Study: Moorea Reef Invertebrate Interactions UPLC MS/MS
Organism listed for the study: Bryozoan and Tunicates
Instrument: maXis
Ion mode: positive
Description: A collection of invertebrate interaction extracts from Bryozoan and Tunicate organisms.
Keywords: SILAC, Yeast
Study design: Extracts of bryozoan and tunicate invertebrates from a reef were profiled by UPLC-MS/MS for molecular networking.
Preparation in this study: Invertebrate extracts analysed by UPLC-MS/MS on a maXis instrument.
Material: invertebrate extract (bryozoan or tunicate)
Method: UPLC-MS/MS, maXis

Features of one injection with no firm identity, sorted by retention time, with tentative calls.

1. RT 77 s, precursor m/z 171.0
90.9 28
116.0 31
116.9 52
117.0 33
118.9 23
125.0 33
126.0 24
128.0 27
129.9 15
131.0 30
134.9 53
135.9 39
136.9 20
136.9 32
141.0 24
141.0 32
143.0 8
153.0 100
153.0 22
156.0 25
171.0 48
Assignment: Reads as inorganic or metal-containing ion. Estimated probability 0.65.

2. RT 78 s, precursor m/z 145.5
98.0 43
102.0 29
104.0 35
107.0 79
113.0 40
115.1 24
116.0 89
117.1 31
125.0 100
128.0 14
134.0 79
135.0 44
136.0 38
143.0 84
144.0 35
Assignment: Reads as inorganic or metal-containing ion. Estimated probability 0.80.

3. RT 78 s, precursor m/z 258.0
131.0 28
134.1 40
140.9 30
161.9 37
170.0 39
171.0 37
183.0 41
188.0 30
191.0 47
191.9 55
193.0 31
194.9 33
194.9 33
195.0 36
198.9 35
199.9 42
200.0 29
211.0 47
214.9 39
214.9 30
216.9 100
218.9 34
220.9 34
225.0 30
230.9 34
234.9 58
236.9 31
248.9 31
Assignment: Reads as inorganic or metal-containing ion. Estimated probability 0.65.

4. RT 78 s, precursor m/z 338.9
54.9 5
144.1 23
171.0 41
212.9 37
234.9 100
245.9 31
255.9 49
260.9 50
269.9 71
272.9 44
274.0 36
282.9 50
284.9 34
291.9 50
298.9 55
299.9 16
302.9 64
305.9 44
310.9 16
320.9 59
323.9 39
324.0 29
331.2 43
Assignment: Reads as inorganic or metal-containing ion. Estimated probability 0.65.

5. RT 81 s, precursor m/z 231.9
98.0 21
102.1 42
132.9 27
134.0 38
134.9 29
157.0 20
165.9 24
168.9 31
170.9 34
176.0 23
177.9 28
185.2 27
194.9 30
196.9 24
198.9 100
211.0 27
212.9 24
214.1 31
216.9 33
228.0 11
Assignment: Reads as inorganic or metal-containing ion. Estimated probability 0.65.

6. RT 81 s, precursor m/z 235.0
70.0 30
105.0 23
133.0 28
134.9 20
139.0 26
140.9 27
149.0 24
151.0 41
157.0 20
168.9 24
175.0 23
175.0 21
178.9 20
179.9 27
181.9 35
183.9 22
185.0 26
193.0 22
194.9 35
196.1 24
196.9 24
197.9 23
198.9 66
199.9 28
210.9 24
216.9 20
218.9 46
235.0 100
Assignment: Reads as inorganic or metal-containing ion. Estimated probability 0.65.

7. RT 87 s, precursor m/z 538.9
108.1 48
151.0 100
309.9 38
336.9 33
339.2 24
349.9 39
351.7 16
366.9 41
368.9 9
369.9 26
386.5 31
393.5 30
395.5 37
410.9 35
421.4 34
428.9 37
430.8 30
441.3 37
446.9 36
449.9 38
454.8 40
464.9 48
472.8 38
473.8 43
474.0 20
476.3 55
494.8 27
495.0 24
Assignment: Reads as inorganic or metal-containing ion. Estimated probability 0.65.

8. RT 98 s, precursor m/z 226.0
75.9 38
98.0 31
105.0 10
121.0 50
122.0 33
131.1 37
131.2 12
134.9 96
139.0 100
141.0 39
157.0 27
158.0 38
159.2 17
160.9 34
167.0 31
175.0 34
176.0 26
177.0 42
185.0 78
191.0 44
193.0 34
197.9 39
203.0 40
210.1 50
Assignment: Reads as inorganic or metal-containing ion. Estimated probability 0.65.

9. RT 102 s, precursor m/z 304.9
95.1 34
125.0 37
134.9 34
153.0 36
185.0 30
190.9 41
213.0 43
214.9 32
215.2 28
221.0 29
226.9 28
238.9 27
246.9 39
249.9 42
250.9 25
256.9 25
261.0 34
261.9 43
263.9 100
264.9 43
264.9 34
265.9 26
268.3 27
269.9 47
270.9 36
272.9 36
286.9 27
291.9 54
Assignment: Reads as inorganic or metal-containing ion. Estimated probability 0.65.

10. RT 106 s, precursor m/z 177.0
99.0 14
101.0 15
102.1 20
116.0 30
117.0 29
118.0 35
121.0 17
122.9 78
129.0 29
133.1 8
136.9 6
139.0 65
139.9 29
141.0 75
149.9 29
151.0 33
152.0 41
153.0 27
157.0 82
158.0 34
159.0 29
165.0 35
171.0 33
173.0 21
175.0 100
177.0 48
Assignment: Reads as inorganic or metal-containing ion. Estimated probability 0.65.

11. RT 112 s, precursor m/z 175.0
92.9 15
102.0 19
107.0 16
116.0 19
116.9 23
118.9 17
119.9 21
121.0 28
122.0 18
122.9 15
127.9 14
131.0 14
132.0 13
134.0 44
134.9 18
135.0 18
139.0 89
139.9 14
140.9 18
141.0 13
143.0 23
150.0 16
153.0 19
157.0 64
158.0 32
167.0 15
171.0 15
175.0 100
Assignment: Reads as inorganic or metal-containing ion. Estimated probability 0.65.

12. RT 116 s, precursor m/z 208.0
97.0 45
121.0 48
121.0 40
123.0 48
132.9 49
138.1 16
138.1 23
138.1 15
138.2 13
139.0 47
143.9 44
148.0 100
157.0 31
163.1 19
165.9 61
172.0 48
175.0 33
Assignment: Reads as inorganic or metal-containing ion. Estimated probability 0.65.

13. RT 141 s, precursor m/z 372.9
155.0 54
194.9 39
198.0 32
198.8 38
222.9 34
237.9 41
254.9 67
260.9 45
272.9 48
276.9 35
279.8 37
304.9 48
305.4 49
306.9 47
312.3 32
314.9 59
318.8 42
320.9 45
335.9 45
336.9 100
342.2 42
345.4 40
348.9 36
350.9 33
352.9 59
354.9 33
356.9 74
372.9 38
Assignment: Reads as inorganic or metal-containing ion. Estimated probability 0.65.

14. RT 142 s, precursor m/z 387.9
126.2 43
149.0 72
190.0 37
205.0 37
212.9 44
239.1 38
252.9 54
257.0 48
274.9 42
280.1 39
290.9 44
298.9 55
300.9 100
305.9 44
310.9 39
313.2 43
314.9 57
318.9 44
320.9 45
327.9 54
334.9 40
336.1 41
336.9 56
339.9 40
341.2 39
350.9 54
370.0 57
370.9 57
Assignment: Reads as inorganic or metal-containing ion. Estimated probability 0.65.

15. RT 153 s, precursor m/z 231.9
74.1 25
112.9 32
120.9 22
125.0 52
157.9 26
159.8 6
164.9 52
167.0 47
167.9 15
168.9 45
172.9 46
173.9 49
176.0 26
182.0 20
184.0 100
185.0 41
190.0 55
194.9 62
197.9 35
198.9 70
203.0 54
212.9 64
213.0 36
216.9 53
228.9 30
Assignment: Reads as inorganic or metal-containing ion. Estimated probability 0.65.

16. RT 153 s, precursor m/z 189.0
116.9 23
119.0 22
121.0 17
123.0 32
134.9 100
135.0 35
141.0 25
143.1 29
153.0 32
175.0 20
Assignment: Reads as inorganic or metal-containing ion. Estimated probability 0.65.

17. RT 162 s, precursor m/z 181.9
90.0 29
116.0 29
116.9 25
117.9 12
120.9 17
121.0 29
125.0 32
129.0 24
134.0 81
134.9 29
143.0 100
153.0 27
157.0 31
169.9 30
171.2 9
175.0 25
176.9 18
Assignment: Reads as inorganic or metal-containing ion. Estimated probability 0.65.

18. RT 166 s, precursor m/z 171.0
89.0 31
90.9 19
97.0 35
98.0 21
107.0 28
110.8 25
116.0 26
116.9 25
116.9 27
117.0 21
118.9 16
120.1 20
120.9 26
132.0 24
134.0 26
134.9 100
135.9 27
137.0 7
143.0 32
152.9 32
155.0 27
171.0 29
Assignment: Reads as inorganic or metal-containing ion. Estimated probability 0.65.

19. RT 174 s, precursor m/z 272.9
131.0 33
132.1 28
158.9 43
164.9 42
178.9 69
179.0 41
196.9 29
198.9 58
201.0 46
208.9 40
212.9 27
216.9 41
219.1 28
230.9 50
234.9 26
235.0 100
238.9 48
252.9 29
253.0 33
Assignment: Reads as inorganic or metal-containing ion. Estimated probability 0.65.
